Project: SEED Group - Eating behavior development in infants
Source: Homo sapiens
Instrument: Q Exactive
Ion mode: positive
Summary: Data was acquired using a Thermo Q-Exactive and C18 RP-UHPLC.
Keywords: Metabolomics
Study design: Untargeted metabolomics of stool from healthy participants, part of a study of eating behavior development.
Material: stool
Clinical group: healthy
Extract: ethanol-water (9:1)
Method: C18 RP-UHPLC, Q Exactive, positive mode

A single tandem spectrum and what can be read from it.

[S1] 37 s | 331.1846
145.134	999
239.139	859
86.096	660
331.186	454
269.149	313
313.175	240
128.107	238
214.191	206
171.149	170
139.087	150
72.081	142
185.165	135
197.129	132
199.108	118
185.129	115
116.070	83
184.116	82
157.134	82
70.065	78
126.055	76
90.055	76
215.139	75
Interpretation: Best ion formula, uncertain: C15H27N2O6+. This scan alone may not settle the call.
Peak formulas, by exact mass: 70.065 C4H8N+ | 72.081 C4H10N+ | 86.096 C5H12N+ | 90.055 C3H8NO2+ | 116.070 C5H10NO2+ | 126.055 C6H8NO2+ | 128.107 C7H14NO+ | 139.087 C7H11N2O+ | 145.134 C7H17N2O+ | 157.134 C8H17N2O+ | 171.149 C9H19N2O+ | 185.129 C9H17N2O2+ | 185.165 C10H21N2O+ | 197.129 C10H17N2O2+ | 199.108 C9H15N2O3+ | 215.139 C10H19N2O3+ | 239.139 C12H19N2O3+ (C3H8O3 lost) | 269.149 C13H21N2O4+ (C2H6O2 lost) | 313.175 C15H25N2O5+ (H2O lost) | 331.186 C15H27N2O6+ (precursor)
Possible structures for C15H26N2O6 [M+H]+ (probability): CC(C)CC1NC(=O)C(C)N(C2OC(C)C(O)C(O)C2O)C1=O 6% | C=CCOC(=O)NCCCCC(NC(=O)OC(C)(C)C)C(=O)O 6% | none of these 88%
